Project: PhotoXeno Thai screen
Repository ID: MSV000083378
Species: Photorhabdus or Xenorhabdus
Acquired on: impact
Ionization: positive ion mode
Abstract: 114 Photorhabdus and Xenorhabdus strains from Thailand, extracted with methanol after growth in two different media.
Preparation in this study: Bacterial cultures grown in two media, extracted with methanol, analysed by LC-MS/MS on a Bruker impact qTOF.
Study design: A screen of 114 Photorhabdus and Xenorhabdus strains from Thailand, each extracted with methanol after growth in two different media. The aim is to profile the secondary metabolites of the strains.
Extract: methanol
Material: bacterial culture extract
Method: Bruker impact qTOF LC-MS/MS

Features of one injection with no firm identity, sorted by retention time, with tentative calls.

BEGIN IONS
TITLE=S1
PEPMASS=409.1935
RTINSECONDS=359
100.0383 4 C4H6NO2+
128.0614 6
129.0690 20 C10H9+
134.0264 7
157.0645 100 C11H9O+
158.0683 10
159.0439 4 C10H7O2+
215.1066 7 C14H15O2+
232.1332 14 C14H18NO2+
250.1435 13 C14H20NO3+
391.1859 4
409.1970 5 precursor
END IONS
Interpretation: Likely formula C20H28N2O7 ([M+H]+, ion C20H29N2O7+). This scan alone may not settle the call. (p = 0.76)

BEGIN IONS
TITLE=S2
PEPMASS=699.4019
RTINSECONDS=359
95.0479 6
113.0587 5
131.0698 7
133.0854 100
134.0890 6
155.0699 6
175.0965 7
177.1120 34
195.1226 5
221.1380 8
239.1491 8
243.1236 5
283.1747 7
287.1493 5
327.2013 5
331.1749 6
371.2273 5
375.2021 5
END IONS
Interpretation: Ranked ion formulas (unconfirmed): C40H59O10+ (96% of fragment height).

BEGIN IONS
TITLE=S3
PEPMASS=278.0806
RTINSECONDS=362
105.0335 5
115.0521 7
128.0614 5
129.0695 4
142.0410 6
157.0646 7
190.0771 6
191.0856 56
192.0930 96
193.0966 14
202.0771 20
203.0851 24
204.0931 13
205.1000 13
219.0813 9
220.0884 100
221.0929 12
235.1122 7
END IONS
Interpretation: Probably not a sample metabolite as such: calcium adduct ion, CaC13H18O4+. (p = 0.57)

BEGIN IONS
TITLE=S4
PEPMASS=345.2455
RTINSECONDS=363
105.0678 14 C8H9+
112.0841 24
114.1007 28 C5H12N3+
115.0863 21 C5H11N2O+
116.0702 42 C5H10NO2+
128.0693 16 C6H10NO2+
129.0688 12 C10H9+
131.0483 16 C9H7O+
142.0840 17
151.0580 15
157.0643 19 C11H9O+
158.0615 13
158.0928 45
175.1185 41 C6H15N4O2+
310.2175 17
329.1098 18
343.2788 17
345.2490 100 precursor
END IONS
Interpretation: Likely formula C16H32N4O4 ([M+H]+, ion C16H33N4O4+). Class: Carboxylic acids and derivatives. This scan alone may not settle the call. (p = 0.91).
Chance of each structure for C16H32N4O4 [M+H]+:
CCCCCCCC(O)CC(=O)NC(CCCNC(=N)N)C(=O)O (in silico): 0.19
none of these: 0.81

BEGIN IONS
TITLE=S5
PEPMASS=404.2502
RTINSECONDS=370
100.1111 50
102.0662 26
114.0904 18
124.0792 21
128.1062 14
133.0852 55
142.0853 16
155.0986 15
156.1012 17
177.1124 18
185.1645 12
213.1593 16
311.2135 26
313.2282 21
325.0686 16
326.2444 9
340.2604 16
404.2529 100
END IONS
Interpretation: Fragments with one fitting formula: 100.1111 C6H14N+. Ranked ion formulas (unconfirmed): C22H34N3O4+ (82% of fragment height).

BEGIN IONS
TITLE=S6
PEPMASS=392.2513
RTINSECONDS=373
103.0525 5 C8H7+
105.0679 4
107.0845 4
120.0799 100 C8H10N+
121.0507 4
121.0827 8
124.0747 5 C7H10NO+
131.0487 12 C9H7O+
132.1018 4
147.0800 4 C10H11O+
149.0226 4
173.0424 4
175.9918 4
199.1797 4 C11H23N2O+
233.1648 29 C14H21N2O+
245.1859 13
246.1888 4
261.1590 5 C15H21N2O2+
END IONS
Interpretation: [M+H]+ of C21H33N3O4; a weak lead is Phe-Leu-Ile, CCC(C)C(NC(=O)C(CC(C)C)NC(=O)C(N)Cc1ccccc1)C(=O)O or something close to it. Class: Polypeptides. (p = 0.52)

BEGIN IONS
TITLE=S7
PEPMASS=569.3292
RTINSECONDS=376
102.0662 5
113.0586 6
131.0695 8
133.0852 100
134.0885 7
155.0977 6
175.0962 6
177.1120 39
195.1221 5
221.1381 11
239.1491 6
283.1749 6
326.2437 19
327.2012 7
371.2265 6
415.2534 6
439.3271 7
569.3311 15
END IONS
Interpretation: Ranked ion formulas (unconfirmed): C30H49O10+ (92% of fragment height).

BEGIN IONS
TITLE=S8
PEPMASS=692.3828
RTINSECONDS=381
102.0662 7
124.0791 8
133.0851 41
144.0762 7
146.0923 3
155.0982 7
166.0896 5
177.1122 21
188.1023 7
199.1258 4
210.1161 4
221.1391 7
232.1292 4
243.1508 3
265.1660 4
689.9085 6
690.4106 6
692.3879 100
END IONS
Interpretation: Tentative composition C33H58NO14+. (p = 0.61)

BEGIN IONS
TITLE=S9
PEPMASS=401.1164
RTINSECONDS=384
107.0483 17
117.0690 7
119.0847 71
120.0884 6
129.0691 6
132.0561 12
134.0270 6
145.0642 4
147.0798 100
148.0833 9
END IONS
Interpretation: Ranked ion formulas (unconfirmed): C16H21N2O10+ (93% of fragment height).

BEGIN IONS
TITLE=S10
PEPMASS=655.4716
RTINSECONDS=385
102.0665 9 C3H8N3O+
111.0423 8
131.0692 6 C6H11O3+
133.0851 100
144.0775 6
147.0796 7 C10H11O+
157.0653 8 C11H9O+
166.0911 11
177.1114 37
221.1387 8
231.1416 6 C9H19N4O3+
271.1308 5
326.2422 20
439.3273 10 C23H43N4O4+
440.3293 8
525.2910 5
651.0227 5
651.3511 6
END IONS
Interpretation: Tentative composition C33H63N6O7+. This scan alone may not settle the call. (p = 0.64)

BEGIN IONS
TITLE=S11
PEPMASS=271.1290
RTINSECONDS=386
105.0324 100 C7H5O+
106.0360 7
123.0432 23 C7H7O2+
137.0225 7 C7H5O3+
179.0703 9 C10H11O3+ (loss of C5H9Na)
229.0857 10
END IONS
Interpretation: Tentative composition C15H20NaO3+. (p = 0.51)

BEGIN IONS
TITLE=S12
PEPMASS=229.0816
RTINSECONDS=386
105.0324 100 C7H5O+
106.0353 8
113.9616 11
115.0532 21 C9H7+
125.0706 8
128.0619 23
129.0686 22 C10H9+
137.0257 8
153.0687 12 C12H9+ (loss of C2H4O3)
155.0428 9
155.0597 9
155.0856 25 C12H11+ (loss of C2H2O3)
157.0648 17 C11H9O+ (loss of C3H4O2)
164.0482 9
165.0695 15 C13H9+ (loss of CH2O2 + H2O)
173.0531 7
182.0593 11
198.0906 8
END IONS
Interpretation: Likely formula C14H12O3 ([M+H]+, ion C14H13O3+). This scan alone may not settle the call. (p = 0.81)

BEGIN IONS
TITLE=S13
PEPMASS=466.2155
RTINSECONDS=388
97.0266 16
100.1117 21 C6H14N+
102.0664 16 C3H8N3O+
133.0854 54
155.0883 14
157.0653 28 C11H9O+
159.0433 23 C10H7O2+
173.0602 14 C11H9O2+
184.0824 13
215.1065 60 C14H15O2+
216.1088 14
232.1351 51
233.1170 26 C14H17O3+
250.1436 38 C14H20NO3+
371.1616 24 C20H23N2O5+ (loss of C2H9NO3)
390.1559 20 C20H24NO7+ (loss of C2H8N2O)
449.1931 100 C22H29N2O8+ (loss of NH3)
450.1934 24
END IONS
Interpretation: Tentative composition C22H32N3O8+. (p = 0.50).
Chance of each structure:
CC(=O)NC1CC(=O)OC1C(O)C(=O)NC(CC(C)C)C1Cc2cccc(O)c2C(=O)O1 as [M+NH4]+: 0.07
CC(=O)NC(CC(N)=O)C(O)C(O)C(=O)NC(CC(C)C)C1Cc2cccc(O)c2C(=O)O1 as [M+H]+: 0.07
CC(=O)NC(CC(O)C(O)C(=O)NC(CC(C)C)C1Cc2cccc(O)c2C(=O)O1)C(N)=O as [M+H]+ (in silico): 0.04
none of these: 0.82

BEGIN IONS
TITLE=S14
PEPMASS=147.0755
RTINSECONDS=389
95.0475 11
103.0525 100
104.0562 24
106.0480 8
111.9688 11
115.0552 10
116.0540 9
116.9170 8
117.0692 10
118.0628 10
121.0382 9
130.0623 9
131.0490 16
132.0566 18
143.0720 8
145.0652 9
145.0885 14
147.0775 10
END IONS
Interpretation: Tentative composition C5H11N2O3+. This scan alone may not settle the call. Some main peaks are unassigned, so the spectrum may be mixed.

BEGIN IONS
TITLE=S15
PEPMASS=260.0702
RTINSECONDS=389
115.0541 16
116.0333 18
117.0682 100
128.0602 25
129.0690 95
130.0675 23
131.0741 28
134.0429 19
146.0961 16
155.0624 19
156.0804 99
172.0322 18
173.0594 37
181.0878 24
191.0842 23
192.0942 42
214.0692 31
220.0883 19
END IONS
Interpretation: Fragments with one fitting formula: 116.0333 C4H6NO3+. Ranked ion formulas (unconfirmed): C14H14NO2S+ (74% of fragment height).
